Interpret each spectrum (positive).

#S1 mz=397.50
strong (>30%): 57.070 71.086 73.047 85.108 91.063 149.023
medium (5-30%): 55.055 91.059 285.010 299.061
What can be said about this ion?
Reads as inorganic or metal-containing ion. This scan alone may not settle the call. Estimated probability 0.78. Retention 235 s.

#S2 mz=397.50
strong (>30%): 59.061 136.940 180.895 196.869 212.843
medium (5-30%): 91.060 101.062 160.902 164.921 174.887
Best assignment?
Reads as inorganic or metal-containing ion. This scan alone may not settle the call. Estimated probability 0.78. Retention 241 s.

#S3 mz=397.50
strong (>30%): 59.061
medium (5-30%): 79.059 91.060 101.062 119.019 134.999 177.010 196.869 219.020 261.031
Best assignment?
Reads as inorganic or metal-containing ion. This scan alone may not settle the call. Estimated probability 0.78. Retention 243 s.

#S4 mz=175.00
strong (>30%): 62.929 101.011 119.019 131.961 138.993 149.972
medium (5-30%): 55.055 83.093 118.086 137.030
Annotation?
Reads as inorganic or metal-containing ion. This scan alone may not settle the call. Estimated probability 0.78. Retention 237 s.

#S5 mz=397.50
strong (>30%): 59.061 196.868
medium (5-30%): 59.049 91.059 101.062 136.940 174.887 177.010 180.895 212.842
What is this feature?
Reads as inorganic or metal-containing ion. This scan alone may not settle the call. Estimated probability 0.78. Retention 242 s.

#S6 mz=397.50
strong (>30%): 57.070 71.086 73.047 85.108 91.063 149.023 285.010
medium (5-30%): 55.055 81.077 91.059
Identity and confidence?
Reads as inorganic or metal-containing ion. This scan alone may not settle the call. Estimated probability 0.78. Retention 236 s.

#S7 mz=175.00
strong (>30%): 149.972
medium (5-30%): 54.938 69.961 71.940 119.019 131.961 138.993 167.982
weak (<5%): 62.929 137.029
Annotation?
Reads as inorganic or metal-containing ion. Estimated probability 0.80. Retention 236 s.

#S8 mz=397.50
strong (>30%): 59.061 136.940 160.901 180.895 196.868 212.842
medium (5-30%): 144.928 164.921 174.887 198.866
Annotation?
Reads as inorganic or metal-containing ion. Estimated probability 0.80. Retention 240 s.

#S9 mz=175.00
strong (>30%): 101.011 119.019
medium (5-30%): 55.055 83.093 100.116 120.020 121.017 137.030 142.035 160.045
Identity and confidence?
Reads as inorganic or metal-containing ion. This scan alone may not settle the call. Estimated probability 0.78. Retention 243 s.

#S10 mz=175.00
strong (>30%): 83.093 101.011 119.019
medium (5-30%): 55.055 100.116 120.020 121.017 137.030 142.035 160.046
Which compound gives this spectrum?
Reads as inorganic or metal-containing ion. This scan alone may not settle the call. Estimated probability 0.78. Retention 246 s.

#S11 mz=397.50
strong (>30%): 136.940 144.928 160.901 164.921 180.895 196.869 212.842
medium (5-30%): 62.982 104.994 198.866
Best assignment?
Reads as inorganic or metal-containing ion. Estimated probability 0.80. Retention 238 s.

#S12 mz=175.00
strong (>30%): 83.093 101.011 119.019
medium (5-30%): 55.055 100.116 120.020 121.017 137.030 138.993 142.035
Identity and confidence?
Reads as inorganic or metal-containing ion. This scan alone may not settle the call. Estimated probability 0.78. Retention 243 s.

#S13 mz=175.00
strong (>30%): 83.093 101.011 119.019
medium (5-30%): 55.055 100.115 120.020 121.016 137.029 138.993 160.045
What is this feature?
Reads as inorganic or metal-containing ion. This scan alone may not settle the call. Estimated probability 0.78. Retention 242 s.

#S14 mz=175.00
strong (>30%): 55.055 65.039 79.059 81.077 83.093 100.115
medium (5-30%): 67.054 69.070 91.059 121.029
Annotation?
Reads as inorganic or metal-containing ion. This scan alone may not settle the call. Estimated probability 0.78. Retention 234 s.

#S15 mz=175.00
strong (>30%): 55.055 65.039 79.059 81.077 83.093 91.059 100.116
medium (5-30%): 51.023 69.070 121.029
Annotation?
Reads as inorganic or metal-containing ion. This scan alone may not settle the call. Estimated probability 0.78. Retention 235 s.

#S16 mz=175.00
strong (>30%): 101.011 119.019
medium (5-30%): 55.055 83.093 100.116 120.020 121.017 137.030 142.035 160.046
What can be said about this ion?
Reads as inorganic or metal-containing ion. This scan alone may not settle the call. Estimated probability 0.78. Retention 245 s.

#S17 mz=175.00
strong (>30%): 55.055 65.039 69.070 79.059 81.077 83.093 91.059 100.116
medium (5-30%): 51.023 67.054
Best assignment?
Reads as inorganic or metal-containing ion. This scan alone may not settle the call. Estimated probability 0.78. Retention 236 s.

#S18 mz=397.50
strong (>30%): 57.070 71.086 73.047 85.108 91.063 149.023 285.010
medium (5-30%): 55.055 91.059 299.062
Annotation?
Reads as inorganic or metal-containing ion. This scan alone may not settle the call. Estimated probability 0.78. Retention 235 s.

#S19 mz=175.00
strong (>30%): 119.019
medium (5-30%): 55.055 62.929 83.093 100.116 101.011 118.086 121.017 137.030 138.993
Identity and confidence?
Reads as inorganic or metal-containing ion. This scan alone may not settle the call. Estimated probability 0.78. Retention 238 s.

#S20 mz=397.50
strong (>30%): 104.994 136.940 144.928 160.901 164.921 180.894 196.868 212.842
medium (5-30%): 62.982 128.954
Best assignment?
Reads as inorganic or metal-containing ion. Estimated probability 0.80. Retention 237 s.

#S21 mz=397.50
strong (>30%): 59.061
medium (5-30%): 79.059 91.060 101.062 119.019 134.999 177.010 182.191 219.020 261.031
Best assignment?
Reads as inorganic or metal-containing ion. This scan alone may not settle the call. Estimated probability 0.78. Retention 245 s.

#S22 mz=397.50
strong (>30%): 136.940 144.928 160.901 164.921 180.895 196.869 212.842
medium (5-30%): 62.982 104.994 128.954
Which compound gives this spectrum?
Reads as inorganic or metal-containing ion. Estimated probability 0.80. Retention 237 s.

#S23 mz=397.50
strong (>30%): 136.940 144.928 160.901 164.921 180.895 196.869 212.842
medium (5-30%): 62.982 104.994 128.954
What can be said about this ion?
Reads as inorganic or metal-containing ion. Estimated probability 0.80. Retention 238 s.

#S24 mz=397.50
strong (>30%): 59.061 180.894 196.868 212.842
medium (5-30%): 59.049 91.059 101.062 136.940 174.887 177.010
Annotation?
Reads as inorganic or metal-containing ion. This scan alone may not settle the call. Estimated probability 0.78. Retention 242 s.

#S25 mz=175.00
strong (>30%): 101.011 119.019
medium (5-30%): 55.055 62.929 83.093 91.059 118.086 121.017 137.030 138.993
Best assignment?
Reads as inorganic or metal-containing ion. This scan alone may not settle the call. Estimated probability 0.78. Retention 238 s.

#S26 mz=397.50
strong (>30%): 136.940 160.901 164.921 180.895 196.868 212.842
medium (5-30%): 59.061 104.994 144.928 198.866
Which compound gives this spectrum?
Reads as inorganic or metal-containing ion. Estimated probability 0.80. Retention 240 s.

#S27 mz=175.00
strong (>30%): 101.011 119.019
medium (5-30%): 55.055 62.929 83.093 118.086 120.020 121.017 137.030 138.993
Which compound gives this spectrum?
Reads as inorganic or metal-containing ion. This scan alone may not settle the call. Estimated probability 0.78. Retention 239 s.

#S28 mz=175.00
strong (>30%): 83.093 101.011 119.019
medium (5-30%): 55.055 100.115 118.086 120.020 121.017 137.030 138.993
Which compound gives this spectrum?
Reads as inorganic or metal-containing ion. This scan alone may not settle the call. Estimated probability 0.78. Retention 241 s.

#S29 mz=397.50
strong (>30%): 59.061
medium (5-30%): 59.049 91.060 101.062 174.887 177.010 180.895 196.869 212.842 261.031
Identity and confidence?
Reads as inorganic or metal-containing ion. This scan alone may not settle the call. Estimated probability 0.78. Retention 243 s.

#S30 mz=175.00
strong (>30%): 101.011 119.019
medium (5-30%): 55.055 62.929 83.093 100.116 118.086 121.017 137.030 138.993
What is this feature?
Reads as inorganic or metal-containing ion. This scan alone may not settle the call. Estimated probability 0.78. Retention 240 s.

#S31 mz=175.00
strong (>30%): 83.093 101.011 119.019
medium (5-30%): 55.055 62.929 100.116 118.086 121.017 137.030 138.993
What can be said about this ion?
Reads as inorganic or metal-containing ion. This scan alone may not settle the call. Estimated probability 0.78. Retention 241 s.

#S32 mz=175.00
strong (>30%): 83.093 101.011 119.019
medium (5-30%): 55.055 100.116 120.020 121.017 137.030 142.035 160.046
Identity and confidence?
Reads as inorganic or metal-containing ion. This scan alone may not settle the call. Estimated probability 0.78. Retention 244 s.

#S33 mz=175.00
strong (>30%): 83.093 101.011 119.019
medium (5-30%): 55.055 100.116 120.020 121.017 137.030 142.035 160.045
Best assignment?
Reads as inorganic or metal-containing ion. This scan alone may not settle the call. Estimated probability 0.78. Retention 244 s.

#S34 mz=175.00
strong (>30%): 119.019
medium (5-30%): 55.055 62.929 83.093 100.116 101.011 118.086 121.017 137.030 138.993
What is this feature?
Reads as inorganic or metal-containing ion. This scan alone may not settle the call. Estimated probability 0.78. Retention 239 s.

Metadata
Organism listed for the study: Air samples (PM2.5)
Mass spectrometer: Q Exactive HF-X
Material: PM2.5 air particulate
Extract: water (water-soluble organic compounds)
Dataset: MCOH LC-Orbitrap HRMS ESI+ WSOC Dataset
